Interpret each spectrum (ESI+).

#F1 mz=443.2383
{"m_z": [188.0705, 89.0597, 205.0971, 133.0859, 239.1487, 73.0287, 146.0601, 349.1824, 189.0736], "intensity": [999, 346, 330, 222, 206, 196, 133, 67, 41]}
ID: Low-mass fragments fit 89.0597 C4H9O2+, 73.0287 C3H5O2+. Formula candidates: C21H35N2O8+, score 0.46. Elutes at 46 s.

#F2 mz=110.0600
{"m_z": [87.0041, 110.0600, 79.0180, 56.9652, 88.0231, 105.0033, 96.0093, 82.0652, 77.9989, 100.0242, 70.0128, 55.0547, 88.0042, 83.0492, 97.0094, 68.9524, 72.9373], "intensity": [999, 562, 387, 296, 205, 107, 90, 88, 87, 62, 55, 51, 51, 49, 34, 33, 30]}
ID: Tentative composition C6H8NO+. This scan alone may not settle the call. Some main peaks are unassigned, so the spectrum may be mixed. Elutes at 53 s.

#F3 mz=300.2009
{"m_z": [89.0597, 133.0859, 239.1490, 283.1747, 177.1121, 204.9334, 87.0441, 248.9389, 62.0604, 276.9551, 103.0389, 222.9439, 195.1236, 84.9597, 294.9637, 187.0275, 158.9279], "intensity": [999, 633, 339, 242, 140, 103, 96, 92, 64, 59, 56, 43, 40, 38, 38, 31, 31], "label": ["C4H9O2+ (piece *CCOCCO)", "", "C10H23O6+ (piece *OCCOCCOCCOCCOCCO)", "C12H27O7+ loss of NH3", "", "", "C4H7O2+", "", "", "", "C4H7O3+", "", "", "", "", "", ""]}
ID: [M+NH4]+ of C12H26O7, probably Hexaethylene glycol, OCCOCCOCCOCCOCCOCCO. Class: Organooxygen compounds. Elutes at 46 s.
Candidates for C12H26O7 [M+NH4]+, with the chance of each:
  0.90 Hexaethylene glycol, OCCOCCOCCOCCOCCOCCO
  0.10 not listed

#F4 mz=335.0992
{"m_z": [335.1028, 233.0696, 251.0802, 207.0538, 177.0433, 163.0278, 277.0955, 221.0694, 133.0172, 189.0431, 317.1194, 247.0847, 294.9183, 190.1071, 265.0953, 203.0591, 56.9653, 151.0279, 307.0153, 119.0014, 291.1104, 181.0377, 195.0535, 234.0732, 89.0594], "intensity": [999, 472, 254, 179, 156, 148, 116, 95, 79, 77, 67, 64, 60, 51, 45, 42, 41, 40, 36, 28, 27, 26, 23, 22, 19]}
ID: Likely metal adduct ion. Elutes at 50 s.

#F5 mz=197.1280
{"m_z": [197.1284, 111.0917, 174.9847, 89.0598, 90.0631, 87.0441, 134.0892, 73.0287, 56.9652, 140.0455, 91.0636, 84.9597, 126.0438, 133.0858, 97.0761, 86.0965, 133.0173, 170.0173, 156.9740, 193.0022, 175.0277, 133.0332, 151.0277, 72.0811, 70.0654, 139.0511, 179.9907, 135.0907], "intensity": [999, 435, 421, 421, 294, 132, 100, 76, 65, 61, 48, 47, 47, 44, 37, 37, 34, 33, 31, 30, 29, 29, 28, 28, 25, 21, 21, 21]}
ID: Tentative composition C10H17N2O2+. Elutes at 34 s.

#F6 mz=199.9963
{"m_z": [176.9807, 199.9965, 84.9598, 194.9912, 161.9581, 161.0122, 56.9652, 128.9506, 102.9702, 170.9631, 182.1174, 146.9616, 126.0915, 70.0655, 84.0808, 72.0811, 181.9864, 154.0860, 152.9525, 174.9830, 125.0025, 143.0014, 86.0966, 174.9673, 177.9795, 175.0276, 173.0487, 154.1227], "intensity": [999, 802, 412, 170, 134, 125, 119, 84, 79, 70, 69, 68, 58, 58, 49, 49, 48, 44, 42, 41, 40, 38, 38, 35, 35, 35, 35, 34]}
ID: Likely inorganic or metal-containing ion. Elutes at 42 s.

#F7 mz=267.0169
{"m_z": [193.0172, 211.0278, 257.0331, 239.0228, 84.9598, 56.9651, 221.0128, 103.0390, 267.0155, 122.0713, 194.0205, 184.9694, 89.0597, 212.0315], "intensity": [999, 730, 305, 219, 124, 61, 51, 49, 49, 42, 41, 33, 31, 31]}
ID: Likely metal adduct ion. Elutes at 40 s.

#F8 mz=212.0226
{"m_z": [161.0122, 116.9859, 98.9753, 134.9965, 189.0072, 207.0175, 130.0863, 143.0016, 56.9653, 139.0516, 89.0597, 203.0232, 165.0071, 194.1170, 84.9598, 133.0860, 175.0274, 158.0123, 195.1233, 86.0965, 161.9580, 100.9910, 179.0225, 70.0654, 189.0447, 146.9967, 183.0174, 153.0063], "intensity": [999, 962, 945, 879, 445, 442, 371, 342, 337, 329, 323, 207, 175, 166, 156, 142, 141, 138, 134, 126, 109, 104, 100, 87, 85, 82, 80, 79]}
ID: Probably not a sample metabolite as such: calcium adduct ion, CaC7H10NO4+. Elutes at 37 s.

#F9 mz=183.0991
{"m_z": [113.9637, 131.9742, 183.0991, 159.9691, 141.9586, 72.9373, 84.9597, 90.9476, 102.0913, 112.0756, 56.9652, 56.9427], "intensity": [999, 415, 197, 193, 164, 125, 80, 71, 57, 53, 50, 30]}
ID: Likely inorganic or metal-containing ion. Elutes at 41 s.

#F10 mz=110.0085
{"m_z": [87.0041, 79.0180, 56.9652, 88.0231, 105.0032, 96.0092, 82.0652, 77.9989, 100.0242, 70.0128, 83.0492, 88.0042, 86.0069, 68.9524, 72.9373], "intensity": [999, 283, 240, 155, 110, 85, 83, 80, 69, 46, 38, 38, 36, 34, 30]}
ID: Probably not a sample metabolite as such: magnesium adduct ion, MgC3H4NO2+. Elutes at 50 s.

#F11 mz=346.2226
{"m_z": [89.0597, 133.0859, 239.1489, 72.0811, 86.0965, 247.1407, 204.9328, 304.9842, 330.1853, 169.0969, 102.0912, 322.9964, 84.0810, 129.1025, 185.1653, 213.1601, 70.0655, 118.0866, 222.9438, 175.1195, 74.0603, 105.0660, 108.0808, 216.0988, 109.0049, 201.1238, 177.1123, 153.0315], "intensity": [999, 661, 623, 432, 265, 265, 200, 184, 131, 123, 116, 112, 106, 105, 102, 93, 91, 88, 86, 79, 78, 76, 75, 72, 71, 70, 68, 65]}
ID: Formula candidates: C17H32NO6+, score 0.56. Assuming C17H32NO6+: fragment formulas: 239.1489 C10H23O6+, 177.1123 C8H17O4+, 118.0866 C5H12NO2+, 108.0808 C7H10N+, 102.0912 C5H12NO+, 89.0597 C4H9O2+, 86.0965 C5H12N+, 84.0810 C5H10N+, 74.0603 C3H8NO+, 72.0811 C4H10N+, 70.0655 C4H8N+. Elutes at 39 s.

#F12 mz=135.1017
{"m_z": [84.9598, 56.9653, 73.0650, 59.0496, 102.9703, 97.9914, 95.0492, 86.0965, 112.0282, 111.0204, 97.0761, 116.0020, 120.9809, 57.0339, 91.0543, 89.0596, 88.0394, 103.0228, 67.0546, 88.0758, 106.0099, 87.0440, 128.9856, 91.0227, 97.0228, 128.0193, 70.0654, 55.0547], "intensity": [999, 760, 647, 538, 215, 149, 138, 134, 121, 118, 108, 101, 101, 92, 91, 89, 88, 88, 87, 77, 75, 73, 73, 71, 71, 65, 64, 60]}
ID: Low-mass fragments fit 89.0596 C4H9O2+, 88.0758 C4H10NO+, 86.0965 C5H12N+, 73.0650 C4H9O+, 70.0654 C4H8N+, 59.0496 C3H7O+. Elutes at 38 s.

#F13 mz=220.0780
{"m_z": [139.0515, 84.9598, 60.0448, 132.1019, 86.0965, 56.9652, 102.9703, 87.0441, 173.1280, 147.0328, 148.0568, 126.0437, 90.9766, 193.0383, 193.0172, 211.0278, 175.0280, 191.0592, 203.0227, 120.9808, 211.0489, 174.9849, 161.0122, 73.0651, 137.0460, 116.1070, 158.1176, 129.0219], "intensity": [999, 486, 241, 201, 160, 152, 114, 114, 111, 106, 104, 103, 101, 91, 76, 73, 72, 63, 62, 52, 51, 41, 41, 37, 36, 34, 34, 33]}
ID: Low-mass fragments fit 60.0448 C2H6NO+. Elutes at 39 s.

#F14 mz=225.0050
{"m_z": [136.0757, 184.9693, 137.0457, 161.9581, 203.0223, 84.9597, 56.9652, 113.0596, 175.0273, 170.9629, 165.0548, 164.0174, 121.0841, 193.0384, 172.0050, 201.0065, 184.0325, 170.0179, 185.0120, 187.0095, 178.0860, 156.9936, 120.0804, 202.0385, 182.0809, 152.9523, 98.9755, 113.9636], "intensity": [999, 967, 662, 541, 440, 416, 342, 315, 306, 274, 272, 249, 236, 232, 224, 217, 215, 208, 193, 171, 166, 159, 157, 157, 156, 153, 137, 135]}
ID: Unassigned. Elutes at 40 s.

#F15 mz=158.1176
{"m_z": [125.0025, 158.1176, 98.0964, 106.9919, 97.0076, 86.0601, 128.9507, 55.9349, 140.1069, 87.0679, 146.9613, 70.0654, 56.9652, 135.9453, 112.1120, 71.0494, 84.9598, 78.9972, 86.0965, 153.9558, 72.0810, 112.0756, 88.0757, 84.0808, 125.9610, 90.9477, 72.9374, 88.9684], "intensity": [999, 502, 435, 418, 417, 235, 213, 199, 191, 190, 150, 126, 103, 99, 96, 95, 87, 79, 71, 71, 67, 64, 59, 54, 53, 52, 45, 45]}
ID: Ion C8H16NO2+, likely [M+H]+ of C8H15NO2; structure open. Some main peaks are unassigned, so the spectrum may be mixed. Elutes at 42 s.

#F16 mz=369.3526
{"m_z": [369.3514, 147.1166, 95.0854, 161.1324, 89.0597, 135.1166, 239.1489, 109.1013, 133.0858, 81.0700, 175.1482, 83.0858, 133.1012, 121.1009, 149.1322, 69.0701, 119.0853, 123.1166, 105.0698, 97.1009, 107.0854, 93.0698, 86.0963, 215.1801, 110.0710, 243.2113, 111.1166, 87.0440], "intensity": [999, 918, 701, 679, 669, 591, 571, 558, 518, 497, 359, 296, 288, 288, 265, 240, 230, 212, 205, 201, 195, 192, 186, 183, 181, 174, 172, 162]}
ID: Low-mass fragments fit 161.1324 C12H17+, 149.1322 C11H17+, 147.1166 C11H15+, 135.1166 C10H15+, 123.1166 C9H15+, 121.1009 C9H13+, 119.0853 C9H11+, 111.1166 C8H15+, 110.0710 C5H8N3+, 109.1013 C8H13+, 107.0854 C8H11+, 105.0698 C8H9+, 97.1009 C7H13+, 95.0854 C7H11+, 93.0698 C7H9+, 89.0597 C4H9O2+, 87.0440 C4H7O2+, 86.0963 C5H12N+, 83.0858 C6H11+, 81.0700 C6H9+, 69.0701 C5H9+. Elutes at 44 s.

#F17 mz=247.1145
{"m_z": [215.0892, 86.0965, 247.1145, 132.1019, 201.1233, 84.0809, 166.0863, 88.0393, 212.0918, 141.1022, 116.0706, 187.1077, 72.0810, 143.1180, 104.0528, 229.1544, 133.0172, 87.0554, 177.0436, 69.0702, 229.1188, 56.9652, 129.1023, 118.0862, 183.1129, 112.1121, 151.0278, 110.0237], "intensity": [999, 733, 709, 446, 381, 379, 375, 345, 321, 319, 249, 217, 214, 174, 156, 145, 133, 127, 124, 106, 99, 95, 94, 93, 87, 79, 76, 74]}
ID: Neutral losses: CH4O to 215.0892. Low-mass fragments fit 69.0702 C5H9+. Elutes at 34 s.

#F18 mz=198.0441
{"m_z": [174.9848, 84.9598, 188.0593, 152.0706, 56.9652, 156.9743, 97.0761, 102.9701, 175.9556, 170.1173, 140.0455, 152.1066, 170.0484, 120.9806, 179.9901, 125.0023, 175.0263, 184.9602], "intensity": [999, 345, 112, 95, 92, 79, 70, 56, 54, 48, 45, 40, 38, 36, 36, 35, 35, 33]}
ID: Probably not a sample metabolite as such: calcium adduct ion, CaC7H12NO3+. Elutes at 51 s.

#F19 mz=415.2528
{"m_z": [89.0597, 133.0858, 177.1118, 368.8744, 70.0652, 378.8698, 217.1183, 175.1479, 87.0440], "intensity": [999, 557, 106, 100, 91, 64, 54, 51, 50], "label": ["C4H9O2+", "", "C8H17O4+", "", "", "", "", "C13H19+", "C4H7O2+"]}
ID: Likely Nonaethylene glycol, OCCOCCOCCOCCOCCOCCOCCOCCOCCO or a close isomer (C18H38O10, [M+H]+). Elutes at 54 s.
Candidates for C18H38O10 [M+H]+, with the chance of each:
  0.42 Nonaethylene glycol, OCCOCCOCCOCCOCCOCCOCCOCCOCCO
  0.58 not listed

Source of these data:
Organism or sample type: Homo sapiens
Mass spectrometer: Q Exactive
Study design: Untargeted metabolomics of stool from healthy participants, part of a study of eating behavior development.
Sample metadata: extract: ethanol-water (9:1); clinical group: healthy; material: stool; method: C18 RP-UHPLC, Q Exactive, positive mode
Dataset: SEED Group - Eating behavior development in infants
Tags: Metabolomics
Accession: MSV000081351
